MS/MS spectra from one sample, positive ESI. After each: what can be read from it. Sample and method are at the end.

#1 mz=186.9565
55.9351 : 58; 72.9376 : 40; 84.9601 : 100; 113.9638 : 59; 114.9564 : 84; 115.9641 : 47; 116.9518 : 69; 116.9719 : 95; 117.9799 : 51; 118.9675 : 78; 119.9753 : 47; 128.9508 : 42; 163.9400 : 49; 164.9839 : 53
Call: Reads as inorganic or metal-containing ion. It comes off at 6.4 min.

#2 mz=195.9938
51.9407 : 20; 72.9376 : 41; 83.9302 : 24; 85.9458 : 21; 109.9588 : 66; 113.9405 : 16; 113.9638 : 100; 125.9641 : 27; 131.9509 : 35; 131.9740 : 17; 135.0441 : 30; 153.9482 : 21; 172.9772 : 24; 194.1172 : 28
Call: Reads as inorganic or metal-containing ion. It comes off at 6.4 min.

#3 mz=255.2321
55.0549 : 42 (C4H7+); 57.0706 : 58 (C4H9+ loss of C12H22O2); 67.0547 : 35 (C5H7+ loss of C11H24O2); 69.0704 : 49 (C5H9+ loss of C11H22O2); 71.0861 : 26 (C5H11+ loss of C11H20O2); 81.0703 : 56 (C6H9+ loss of C10H22O2); 83.0859 : 36 (C6H11+ loss of C10H20O2); 84.9601 : 100; 95.0859 : 46 (C7H11+ loss of C9H20O2); 109.1013 : 25 (C8H13+ loss of C8H18O2); 113.9642 : 26; 121.1009 : 26 (C9H13+ loss of C7H18O2); 158.9273 : 41; 232.9282 : 32
Call: Ion formula C16H31O2+; adduct and structure open. It comes off at 6.4 min.

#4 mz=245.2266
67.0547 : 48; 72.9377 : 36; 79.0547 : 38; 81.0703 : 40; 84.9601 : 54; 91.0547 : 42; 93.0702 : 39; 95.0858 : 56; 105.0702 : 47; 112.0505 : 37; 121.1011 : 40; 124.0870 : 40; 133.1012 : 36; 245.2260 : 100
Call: Low-mass fragments fit 133.1012 C10H13+, 121.1011 C9H13+, 105.0702 C8H9+, 95.0858 C7H11+, 93.0702 C7H9+, 91.0547 C7H7+, 81.0703 C6H9+, 79.0547 C6H7+, 67.0547 C5H7+. Often a marker: 91.0547 (benzyl or tropylium); isomers are possible. It comes off at 6.4 min.

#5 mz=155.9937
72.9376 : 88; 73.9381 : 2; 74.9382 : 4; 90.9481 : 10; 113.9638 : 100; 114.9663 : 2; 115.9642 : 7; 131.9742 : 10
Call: Reads as inorganic or metal-containing ion. It comes off at 6.5 min.

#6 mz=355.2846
55.0549 : 26 (C4H7+); 57.0705 : 24 (C4H9+); 67.0547 : 40 (C5H7+); 69.0704 : 33 (C5H9+); 72.0813 : 100; 81.0703 : 51 (C6H9+); 83.0859 : 22 (C6H11+); 84.9602 : 27; 90.0916 : 27; 95.0859 : 49 (C7H11+); 109.1014 : 25 (C8H13+); 121.1015 : 25 (C9H13+); 218.8682 : 49; 308.9000 : 24
Call: C21H39O4+; most likely C21H38O4 as [M+H]+. No structure assigned. It comes off at 6.5 min.

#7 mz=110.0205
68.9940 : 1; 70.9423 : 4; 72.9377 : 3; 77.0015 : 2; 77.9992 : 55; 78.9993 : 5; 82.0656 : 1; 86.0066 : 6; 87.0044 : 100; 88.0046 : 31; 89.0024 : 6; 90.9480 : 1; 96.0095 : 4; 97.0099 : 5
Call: Reads as magnesium adduct ion (MgC2H4N3O+). A better scan would help confirm this. It comes off at 6.5 min.

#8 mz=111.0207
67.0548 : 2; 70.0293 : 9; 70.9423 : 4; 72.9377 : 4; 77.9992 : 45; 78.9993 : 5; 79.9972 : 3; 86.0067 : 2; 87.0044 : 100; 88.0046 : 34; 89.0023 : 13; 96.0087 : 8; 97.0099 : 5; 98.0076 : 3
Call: Low-mass fragments fit 96.0087 C4H2NO2+. It comes off at 6.5 min.

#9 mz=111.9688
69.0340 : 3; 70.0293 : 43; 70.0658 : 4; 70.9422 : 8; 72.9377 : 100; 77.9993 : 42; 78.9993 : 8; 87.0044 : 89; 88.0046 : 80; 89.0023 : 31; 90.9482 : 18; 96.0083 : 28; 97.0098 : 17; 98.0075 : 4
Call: Unassigned. It comes off at 6.5 min.

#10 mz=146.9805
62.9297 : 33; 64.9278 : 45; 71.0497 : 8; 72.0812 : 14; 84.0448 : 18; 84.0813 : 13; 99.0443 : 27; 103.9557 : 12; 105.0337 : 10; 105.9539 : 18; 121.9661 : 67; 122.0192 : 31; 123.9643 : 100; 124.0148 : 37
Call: Reads as inorganic or metal-containing ion. A better scan would help confirm this. It comes off at 6.5 min.

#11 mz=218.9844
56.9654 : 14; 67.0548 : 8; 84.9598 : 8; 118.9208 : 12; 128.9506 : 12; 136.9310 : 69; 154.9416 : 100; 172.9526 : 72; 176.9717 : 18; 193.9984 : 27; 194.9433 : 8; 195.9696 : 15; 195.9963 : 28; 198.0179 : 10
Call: Reads as inorganic or metal-containing ion. A better scan would help confirm this. It comes off at 6.5 min.

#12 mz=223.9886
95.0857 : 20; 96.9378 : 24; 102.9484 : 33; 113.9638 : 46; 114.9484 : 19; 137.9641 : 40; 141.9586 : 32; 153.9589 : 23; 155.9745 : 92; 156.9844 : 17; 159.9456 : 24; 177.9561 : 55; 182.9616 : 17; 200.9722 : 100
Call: Reads as inorganic or metal-containing ion. It comes off at 6.5 min.

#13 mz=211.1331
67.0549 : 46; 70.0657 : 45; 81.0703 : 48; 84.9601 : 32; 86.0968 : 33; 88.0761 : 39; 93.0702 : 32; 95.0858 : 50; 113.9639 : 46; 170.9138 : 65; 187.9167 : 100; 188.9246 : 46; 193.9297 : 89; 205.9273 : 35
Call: Low-mass fragments fit 95.0858 C7H11+, 93.0702 C7H9+, 88.0761 C4H10NO+, 86.0968 C5H12N+, 81.0703 C6H9+, 67.0549 C5H7+. Often a marker: 86.0968 (leucine or isoleucine immonium); isomers are possible. It comes off at 6.5 min.

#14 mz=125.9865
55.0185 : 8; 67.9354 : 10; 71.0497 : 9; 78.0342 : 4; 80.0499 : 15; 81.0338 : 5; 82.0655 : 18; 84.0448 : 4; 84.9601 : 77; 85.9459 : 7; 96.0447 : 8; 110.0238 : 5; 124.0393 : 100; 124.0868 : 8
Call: Unknown. It comes off at 6.5 min.

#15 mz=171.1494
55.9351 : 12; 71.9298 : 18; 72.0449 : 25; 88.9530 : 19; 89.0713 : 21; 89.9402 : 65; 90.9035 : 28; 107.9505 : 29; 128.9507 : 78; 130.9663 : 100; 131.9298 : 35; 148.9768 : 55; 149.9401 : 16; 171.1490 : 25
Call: Tentative composition C9H19N2O+. The call may need more than this one scan. Much of the strong signal is not assigned to this ion. It comes off at 6.5 min.

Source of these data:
Sample origin: Mus musculus
Mass spectrometer: Q Exactive Plus
Treatment: carnitine
Health: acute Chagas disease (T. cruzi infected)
Material: large intestine tissue
Intestine segment position: A
Time: 10 days of treatment
Dataset: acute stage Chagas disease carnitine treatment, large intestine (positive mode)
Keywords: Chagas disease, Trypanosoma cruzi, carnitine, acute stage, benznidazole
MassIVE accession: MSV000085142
